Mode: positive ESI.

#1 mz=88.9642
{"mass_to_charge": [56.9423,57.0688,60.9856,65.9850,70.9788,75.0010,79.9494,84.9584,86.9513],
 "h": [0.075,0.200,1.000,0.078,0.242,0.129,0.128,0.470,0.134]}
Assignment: Likely inorganic or metal-containing ion. (p = 0.80). Eluted at 160 s.

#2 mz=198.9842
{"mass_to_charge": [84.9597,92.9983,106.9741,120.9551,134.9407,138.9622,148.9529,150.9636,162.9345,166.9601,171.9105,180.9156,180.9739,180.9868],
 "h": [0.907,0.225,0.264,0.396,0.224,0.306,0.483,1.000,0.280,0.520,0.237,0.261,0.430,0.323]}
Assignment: Likely inorganic or metal-containing ion. (p = 0.80). Eluted at 160 s.

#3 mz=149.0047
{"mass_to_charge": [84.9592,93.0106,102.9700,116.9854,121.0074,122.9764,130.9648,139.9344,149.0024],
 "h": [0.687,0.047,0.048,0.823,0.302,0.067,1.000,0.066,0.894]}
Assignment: Likely inorganic or metal-containing ion. (p = 0.80). Eluted at 163 s.

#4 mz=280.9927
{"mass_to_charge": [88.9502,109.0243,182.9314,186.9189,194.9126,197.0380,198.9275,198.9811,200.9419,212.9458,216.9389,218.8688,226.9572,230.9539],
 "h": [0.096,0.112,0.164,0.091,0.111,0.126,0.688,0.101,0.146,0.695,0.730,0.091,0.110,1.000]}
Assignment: Likely inorganic or metal-containing ion. (p = 0.80). Eluted at 166 s.

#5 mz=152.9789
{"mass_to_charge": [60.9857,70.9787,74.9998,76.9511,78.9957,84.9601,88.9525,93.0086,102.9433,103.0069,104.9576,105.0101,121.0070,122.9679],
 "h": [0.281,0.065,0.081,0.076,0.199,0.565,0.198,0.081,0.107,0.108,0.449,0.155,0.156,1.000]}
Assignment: Likely inorganic or metal-containing ion. (p = 0.80). Eluted at 168 s.

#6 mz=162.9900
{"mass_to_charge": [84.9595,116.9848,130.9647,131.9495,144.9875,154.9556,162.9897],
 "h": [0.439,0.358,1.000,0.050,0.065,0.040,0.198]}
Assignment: Likely inorganic or metal-containing ion. (p = 0.80). Eluted at 179 s.

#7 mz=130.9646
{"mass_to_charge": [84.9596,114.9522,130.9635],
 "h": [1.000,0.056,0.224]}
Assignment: Likely inorganic or metal-containing ion. This scan alone may not settle the call. (p = 0.72). Eluted at 189 s.

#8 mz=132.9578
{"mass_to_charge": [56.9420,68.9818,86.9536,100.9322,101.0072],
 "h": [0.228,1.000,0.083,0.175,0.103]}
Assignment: Likely inorganic or metal-containing ion. (p = 0.80). Eluted at 191 s.

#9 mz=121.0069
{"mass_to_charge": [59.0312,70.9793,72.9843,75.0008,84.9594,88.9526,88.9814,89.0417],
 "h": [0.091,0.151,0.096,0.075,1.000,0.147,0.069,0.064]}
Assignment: Likely inorganic or metal-containing ion. (p = 0.80). Eluted at 193 s.

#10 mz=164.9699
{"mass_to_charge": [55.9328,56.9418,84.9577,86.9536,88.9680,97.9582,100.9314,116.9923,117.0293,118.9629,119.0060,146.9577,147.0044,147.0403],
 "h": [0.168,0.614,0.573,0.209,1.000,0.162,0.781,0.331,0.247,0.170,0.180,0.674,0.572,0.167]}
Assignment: Likely inorganic or metal-containing ion. (p = 0.80). Eluted at 197 s.

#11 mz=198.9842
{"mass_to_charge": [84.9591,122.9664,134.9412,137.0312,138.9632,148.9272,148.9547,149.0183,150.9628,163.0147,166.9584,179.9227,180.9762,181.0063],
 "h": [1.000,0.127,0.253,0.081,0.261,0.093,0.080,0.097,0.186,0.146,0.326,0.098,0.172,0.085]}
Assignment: Likely inorganic or metal-containing ion. (p = 0.80). Eluted at 199 s.

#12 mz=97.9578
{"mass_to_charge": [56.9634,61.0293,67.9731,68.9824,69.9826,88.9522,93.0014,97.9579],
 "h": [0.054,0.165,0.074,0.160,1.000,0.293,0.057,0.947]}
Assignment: Likely inorganic or metal-containing ion. (p = 0.80). Eluted at 200 s.

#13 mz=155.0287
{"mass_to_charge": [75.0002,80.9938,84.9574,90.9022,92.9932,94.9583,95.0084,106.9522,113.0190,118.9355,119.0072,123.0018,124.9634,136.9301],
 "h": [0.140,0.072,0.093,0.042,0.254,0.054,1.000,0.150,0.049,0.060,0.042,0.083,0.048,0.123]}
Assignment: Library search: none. Tentative formulas, best first: C4H12O2PS+ 0.10. Eluted at 200 s.

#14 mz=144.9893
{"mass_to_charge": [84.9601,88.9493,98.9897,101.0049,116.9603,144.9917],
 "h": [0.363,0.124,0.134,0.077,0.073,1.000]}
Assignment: Likely inorganic or metal-containing ion. (p = 0.80). Eluted at 201 s.

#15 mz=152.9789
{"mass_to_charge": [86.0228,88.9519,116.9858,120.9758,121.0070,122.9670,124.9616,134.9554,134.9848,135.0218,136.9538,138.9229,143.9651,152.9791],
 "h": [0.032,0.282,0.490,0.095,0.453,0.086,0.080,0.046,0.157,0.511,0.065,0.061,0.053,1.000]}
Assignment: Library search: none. No formula scored well. Mass differences fit CH2O to 122.9670. Eluted at 205 s.

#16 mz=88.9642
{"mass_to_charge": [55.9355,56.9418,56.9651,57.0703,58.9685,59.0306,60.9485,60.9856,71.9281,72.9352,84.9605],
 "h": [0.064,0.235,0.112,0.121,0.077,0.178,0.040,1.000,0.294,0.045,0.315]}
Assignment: Likely inorganic or metal-containing ion. (p = 0.80). Eluted at 210 s.

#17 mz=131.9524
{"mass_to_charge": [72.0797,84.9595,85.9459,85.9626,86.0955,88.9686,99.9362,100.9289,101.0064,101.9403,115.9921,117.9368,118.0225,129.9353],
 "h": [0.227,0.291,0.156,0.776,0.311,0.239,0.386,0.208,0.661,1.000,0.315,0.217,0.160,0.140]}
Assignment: Likely inorganic or metal-containing ion. (p = 0.80). Eluted at 210 s.

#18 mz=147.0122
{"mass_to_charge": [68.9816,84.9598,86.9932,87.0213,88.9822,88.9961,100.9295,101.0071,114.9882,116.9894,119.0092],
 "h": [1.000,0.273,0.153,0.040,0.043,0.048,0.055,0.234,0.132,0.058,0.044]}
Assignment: Likely inorganic or metal-containing ion. (p = 0.80). Eluted at 216 s.

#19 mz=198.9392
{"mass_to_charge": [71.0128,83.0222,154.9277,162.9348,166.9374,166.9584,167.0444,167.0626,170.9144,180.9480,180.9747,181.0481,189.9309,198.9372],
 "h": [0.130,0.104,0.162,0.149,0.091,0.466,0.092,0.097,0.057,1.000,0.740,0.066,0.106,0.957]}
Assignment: Likely inorganic or metal-containing ion. (p = 0.80). Eluted at 216 s.

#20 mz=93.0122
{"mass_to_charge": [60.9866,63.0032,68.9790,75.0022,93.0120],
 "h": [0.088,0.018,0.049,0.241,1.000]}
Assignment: Ion formula probably CH5N2OS+. The call may need more than this one scan. (p = 0.54). Eluted at 223 s.

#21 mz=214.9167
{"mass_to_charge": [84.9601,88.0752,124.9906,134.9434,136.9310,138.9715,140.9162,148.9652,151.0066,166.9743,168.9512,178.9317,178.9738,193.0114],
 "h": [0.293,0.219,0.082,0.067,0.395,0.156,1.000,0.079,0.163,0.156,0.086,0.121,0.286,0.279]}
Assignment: Likely inorganic or metal-containing ion. This scan alone may not settle the call. (p = 0.76). Eluted at 223 s.

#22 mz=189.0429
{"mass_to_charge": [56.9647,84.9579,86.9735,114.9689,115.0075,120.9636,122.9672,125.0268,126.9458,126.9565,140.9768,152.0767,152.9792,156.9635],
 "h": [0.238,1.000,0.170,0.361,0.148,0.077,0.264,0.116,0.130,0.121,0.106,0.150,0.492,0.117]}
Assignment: Likely calcium adduct ion: CaC6H13O4+. (p = 0.72). Eluted at 226 s.

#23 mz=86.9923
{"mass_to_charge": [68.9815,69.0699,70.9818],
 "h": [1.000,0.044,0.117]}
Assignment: Likely inorganic or metal-containing ion. This scan alone may not settle the call. (p = 0.78). Eluted at 227 s.

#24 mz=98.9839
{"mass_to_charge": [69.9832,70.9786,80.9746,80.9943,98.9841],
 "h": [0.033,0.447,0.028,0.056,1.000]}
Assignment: Likely inorganic or metal-containing ion. (p = 0.80). Eluted at 230 s.

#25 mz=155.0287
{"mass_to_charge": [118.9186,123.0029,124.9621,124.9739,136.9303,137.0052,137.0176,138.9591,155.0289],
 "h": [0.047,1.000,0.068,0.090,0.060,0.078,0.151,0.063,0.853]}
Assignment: Likely inorganic or metal-containing ion. This scan alone may not settle the call. (p = 0.59). Eluted at 231 s.

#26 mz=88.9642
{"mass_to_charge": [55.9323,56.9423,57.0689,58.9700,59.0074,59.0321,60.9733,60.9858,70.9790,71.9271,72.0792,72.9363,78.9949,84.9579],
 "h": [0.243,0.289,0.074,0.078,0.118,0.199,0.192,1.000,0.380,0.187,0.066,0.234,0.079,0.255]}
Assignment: Likely inorganic or metal-containing ion. (p = 0.80). Eluted at 234 s.

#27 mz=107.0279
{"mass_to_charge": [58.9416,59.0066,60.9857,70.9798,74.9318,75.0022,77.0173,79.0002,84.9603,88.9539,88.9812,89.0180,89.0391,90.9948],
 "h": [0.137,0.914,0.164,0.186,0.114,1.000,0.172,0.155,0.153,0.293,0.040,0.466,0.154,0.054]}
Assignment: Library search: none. No formula scored well. Mass differences fit H2O to 89.0180, CH2O to 77.0173, CH4O to 75.0022, C2H6O to 60.9857. Eluted at 235 s.

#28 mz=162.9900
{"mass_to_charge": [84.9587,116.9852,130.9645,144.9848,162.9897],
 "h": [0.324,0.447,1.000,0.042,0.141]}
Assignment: Likely inorganic or metal-containing ion. (p = 0.80). Eluted at 242 s.

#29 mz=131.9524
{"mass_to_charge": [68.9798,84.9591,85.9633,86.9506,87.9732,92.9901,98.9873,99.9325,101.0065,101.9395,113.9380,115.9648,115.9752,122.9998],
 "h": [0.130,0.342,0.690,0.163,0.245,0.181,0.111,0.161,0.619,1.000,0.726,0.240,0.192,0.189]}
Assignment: Likely inorganic or metal-containing ion. (p = 0.80). Eluted at 244 s.

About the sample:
MS platform: 6545 Q-TOF LC/MS
Run type: blank
Dataset: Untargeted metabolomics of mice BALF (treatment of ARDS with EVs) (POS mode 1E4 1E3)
